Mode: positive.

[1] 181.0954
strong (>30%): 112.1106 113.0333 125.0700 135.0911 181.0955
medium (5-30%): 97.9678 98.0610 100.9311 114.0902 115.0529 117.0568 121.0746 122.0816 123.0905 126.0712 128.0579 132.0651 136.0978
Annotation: Tentative composition C9H13N2O2+. (p = 0.88). Eluted at 3.4 min.
Annotated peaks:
- m/z 98.0610 C5H8NO+
- m/z 113.0333 C4H5N2O2+
- m/z 114.0902 C6H12NO+
- m/z 121.0746 C7H9N2+
- m/z 123.0905 C7H11N2+
- m/z 125.0700 C6H9N2O+
- m/z 135.0911 C8H11N2+
- m/z 181.0955 C9H13N2O2+ precursor

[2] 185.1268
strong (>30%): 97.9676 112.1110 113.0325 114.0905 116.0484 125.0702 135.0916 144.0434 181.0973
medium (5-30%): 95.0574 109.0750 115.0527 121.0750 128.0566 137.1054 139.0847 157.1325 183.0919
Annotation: Likely formula C9H16N2O2 ([M+H]+, ion C9H17N2O2+). This scan alone may not settle the call. (p = 0.77). Eluted at 3.5 min.
Annotated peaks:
- m/z 109.0750 C6H9N2+
- m/z 112.1110 C7H14N+
- m/z 113.0325 C4H5N2O2+
- m/z 114.0905 C6H12NO+
- m/z 121.0750 C7H9N2+
- m/z 125.0702 C6H9N2O+
- m/z 135.0916 C8H11N2+
- m/z 137.1054 C8H13N2+
- m/z 139.0847 C7H11N2O+
- m/z 157.1325 C8H17N2O+

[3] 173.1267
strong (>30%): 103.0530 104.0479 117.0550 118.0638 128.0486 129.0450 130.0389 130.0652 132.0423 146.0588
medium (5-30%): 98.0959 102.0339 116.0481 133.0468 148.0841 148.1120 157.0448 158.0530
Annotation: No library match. No confident formula. Neutral losses: C2H5NO2 to 98.0959. Low-mass fragments fit 98.0959 C6H12N+. Eluted at 3.7 min.

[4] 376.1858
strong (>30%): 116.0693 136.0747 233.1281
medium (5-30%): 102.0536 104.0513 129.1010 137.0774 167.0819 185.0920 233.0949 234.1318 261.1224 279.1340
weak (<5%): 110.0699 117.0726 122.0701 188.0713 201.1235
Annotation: Tentative composition C16H30N3O5S+. (p = 0.65). Eluted at 3.4 min.
Annotated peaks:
- m/z 102.0536 C4H8NO2+
- m/z 104.0513 C4H10NS+
- m/z 116.0693 C5H10NO2+
- m/z 136.0747 C8H10NO+
- m/z 185.0920 C8H13N2O3+
- m/z 233.0949 C9H17N2O3S+

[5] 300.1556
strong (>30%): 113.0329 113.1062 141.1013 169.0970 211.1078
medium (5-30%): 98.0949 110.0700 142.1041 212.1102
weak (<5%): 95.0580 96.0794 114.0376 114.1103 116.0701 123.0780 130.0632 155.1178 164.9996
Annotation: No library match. No confident formula. Low-mass fragments fit 113.1062 C6H13N2+, 98.0949 C6H12N+. Eluted at 3.5 min.

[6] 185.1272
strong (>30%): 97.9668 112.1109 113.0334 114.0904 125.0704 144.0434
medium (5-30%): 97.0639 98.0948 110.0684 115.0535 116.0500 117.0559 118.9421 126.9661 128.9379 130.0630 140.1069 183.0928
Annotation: Likely formula C9H16N2O2 ([M+H]+, ion C9H17N2O2+). (p = 0.79). Eluted at 3.3 min.
Annotated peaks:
- m/z 97.0639 C6H9O+
- m/z 98.0948 C6H12N+
- m/z 112.1109 C7H14N+
- m/z 113.0334 C4H5N2O2+
- m/z 114.0904 C6H12NO+
- m/z 125.0704 C6H9N2O+
- m/z 140.1069 C8H14NO+

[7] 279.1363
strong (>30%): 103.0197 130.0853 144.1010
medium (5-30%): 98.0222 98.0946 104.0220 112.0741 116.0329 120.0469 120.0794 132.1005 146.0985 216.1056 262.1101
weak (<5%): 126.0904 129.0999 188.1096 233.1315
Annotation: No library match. Candidate ion formulas, none certain: C11H23N2O4S+ 0.70. The first would be C11H22N2O4S as [M+H]+. Assuming C11H23N2O4S+: main product ions: 262.1101 C11H20NO4S+, 233.1315 C10H21N2O2S+, 216.1056 C10H18NO2S+, 188.1096 C9H18NOS+, 146.0985 C7H16NS+, 144.1010 C7H14NO2+, 132.1005 C6H14NO2+, 130.0853 C6H12NO2+, 126.0904 C7H12NO+, 120.0794 C8H10N+, 120.0469 C4H10NOS+, 116.0329 C4H6NO3+, 112.0741 C6H10NO+, 103.0197 C4H7OS+, 98.0946 C6H12N+, 98.0222 C4H4NO2+. Neutral losses: NH3 to 262.1101. Eluted at 3.7 min.

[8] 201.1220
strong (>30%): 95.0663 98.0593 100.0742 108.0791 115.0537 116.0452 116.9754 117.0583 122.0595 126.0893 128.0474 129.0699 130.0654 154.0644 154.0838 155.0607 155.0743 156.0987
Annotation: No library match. No confident formula. Neutral losses: C2H5NO2 to 126.0893. Eluted at 3.7 min.

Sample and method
Source: Photorhabdus or Xenorhabdus
Acquired on: impact
Preparation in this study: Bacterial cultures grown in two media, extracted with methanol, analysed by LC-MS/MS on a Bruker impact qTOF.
Material: bacterial culture extract
Method: Bruker impact qTOF LC-MS/MS
Extract: methanol
Dataset: PhotoXeno Thai screen
MassIVE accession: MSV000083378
